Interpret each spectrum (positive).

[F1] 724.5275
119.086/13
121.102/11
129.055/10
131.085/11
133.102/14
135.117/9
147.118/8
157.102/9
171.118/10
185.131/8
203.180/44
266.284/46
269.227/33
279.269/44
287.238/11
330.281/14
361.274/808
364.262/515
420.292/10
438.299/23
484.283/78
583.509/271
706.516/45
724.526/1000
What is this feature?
A weak lead: PE O-36:5, C41H74NO7P, [M+H]+. (p = 0.59). Observed at 6.6 min.
Peaks:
  203.180 = C15H23+
  266.284 = C18H36N+
  269.227 = C20H29+
  279.269 = C19H35O+
  361.274 = C23H37O3+
  484.283 = C25H43NO6P+
  583.509 = C39H67O3+
  706.516 = C41H73NO6P+
  724.526 = C41H75NO7P+ precursor

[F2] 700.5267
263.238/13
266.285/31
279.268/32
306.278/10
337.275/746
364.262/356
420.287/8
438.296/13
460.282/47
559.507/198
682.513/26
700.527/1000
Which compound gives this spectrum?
A weak lead: PE O-34:3, C39H74NO7P, [M+H]+. (p = 0.58). Observed at 6.7 min.
Peaks:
  266.285 = C18H36N+
  279.268 = C19H35O+
  337.275 = C21H37O3+
  460.282 = C23H43NO6P+
  559.507 = C37H67O3+
  700.527 = C39H75NO7P+ precursor

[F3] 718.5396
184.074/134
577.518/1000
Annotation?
Ion formula probably C39H77NO8P+. Class: Glycerophospholipids. (p = 0.80). Observed at 6.8 min.
Peaks:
  184.074 = C5H15NO4P+
  577.518 = C37H69O4+

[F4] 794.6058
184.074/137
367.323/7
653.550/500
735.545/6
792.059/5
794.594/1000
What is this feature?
Likely formula C46H84NO7P ([M+H]+, ion C46H85NO7P+). Class: Glycerophospholipids. (p = 0.82). Observed at 7.0 min.
Peaks:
  184.074 = C5H15NO4P+

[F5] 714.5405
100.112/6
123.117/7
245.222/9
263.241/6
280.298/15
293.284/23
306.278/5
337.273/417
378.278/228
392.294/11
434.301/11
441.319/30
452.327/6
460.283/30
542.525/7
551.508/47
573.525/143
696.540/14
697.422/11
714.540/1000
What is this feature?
Ion formula probably C40H77NO7P+. Observed at 7.0 min.
Peaks:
  293.284 = C20H37O+
  337.273 = C21H37O3+
  460.283 = C23H43NO6P+
  551.508 = C38H65NO+•
  573.525 = C38H69O3+
  714.540 = C40H77NO7P+ precursor

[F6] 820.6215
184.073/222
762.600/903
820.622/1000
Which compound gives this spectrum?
Ion formula probably C48H87NO7P+. This scan alone may not settle the call. Observed at 7.1 min.

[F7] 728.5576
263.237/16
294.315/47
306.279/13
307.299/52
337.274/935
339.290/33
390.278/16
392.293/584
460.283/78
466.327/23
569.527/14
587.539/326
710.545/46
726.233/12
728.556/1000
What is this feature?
A weak lead: PE O-36:3, C41H78NO7P, [M+H]+. (p = 0.52). Observed at 7.3 min.
Peaks:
  294.315 = C20H40N+
  307.299 = C21H39O+
  337.274 = C21H37O3+
  460.283 = C23H43NO6P+
  587.539 = C39H71O3+
  710.545 = C41H77NO6P+
  728.556 = C41H79NO7P+ precursor

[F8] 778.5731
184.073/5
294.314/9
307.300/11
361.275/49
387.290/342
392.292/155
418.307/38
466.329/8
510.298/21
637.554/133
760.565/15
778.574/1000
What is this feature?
A weak lead: PE O-40:6, C45H80NO7P, [M+H]+. (p = 0.55). Observed at 7.3 min.
Peaks:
  361.275 = C23H37O3+
  387.290 = C25H39O3+
  392.292 = C20H43NO4P+
  418.307 = C22H45NO4P+
  510.298 = C27H45NO6P+
  760.565 = C45H79NO6P+
  778.574 = C45H81NO7P+ precursor

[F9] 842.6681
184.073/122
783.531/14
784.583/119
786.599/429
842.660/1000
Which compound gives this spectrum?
Likely formula C48H92NO8P ([M+H]+, ion C48H93NO8P+). Class: Glycerophospholipids. (p = 0.83). Observed at 7.4 min.
Peaks:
  184.073 = C5H15NO4P+
  784.583 = C44H83NO8P+
  786.599 = C44H85NO8P+
  842.660 = C48H93NO8P+ precursor

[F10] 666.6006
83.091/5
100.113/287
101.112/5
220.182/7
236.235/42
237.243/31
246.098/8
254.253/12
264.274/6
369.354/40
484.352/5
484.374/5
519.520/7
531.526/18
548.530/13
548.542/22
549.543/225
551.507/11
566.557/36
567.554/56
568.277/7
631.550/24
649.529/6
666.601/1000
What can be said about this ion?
Ion formula probably C41H80NO5+. This scan alone may not settle the call. Observed at 7.4 min.

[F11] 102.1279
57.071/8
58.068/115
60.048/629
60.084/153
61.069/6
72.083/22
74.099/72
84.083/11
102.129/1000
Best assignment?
Ion formula probably C6H16N+. Observed at 7.5 min.

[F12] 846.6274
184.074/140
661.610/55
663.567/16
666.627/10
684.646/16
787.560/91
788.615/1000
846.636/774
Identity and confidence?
Ion formula probably C48H90NNaO7P+. This scan alone may not settle the call. Observed at 7.5 min.

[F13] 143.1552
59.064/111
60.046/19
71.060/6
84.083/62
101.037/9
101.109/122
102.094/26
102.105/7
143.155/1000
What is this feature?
Mass differences fit C3H6 to 101.109, C3H9N to 84.083. Low-mass fragments fit 71.060 C3H7N2+. Observed at 7.5 min.

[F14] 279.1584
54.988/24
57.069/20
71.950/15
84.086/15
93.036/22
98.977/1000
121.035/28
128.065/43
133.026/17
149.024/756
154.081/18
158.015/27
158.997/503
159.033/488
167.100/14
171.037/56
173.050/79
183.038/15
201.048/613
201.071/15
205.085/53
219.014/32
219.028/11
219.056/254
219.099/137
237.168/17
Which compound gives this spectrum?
Likely calcium adduct ion: CaC10H27N2O4+. (p = 0.73). Observed at 7.5 min.

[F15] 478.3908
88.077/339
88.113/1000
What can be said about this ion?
Ion formula probably C29H52NO4+. This scan alone may not settle the call. Observed at 7.6 min.

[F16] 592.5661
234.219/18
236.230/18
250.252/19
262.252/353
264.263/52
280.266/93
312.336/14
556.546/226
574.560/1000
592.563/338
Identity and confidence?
A weak lead: Cer 38:2;O2, C38H73NO3, [M+H]+. (p = 0.59). Observed at 7.6 min.
Peaks:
  262.252 = C18H32N+
  280.266 = C18H34NO+
  556.546 = C38H70NO+
  574.560 = C38H72NO2+
  592.563 = C38H74NO3+ precursor

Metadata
Source: Homo sapiens
Study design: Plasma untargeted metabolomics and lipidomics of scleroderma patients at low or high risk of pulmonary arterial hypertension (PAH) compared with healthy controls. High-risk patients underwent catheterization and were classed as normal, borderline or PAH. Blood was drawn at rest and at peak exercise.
Method: reversed-phase LC-MS, positive mode, QTOF
Material: plasma
Clinical group: healthy control
Treatment: rest
Dataset: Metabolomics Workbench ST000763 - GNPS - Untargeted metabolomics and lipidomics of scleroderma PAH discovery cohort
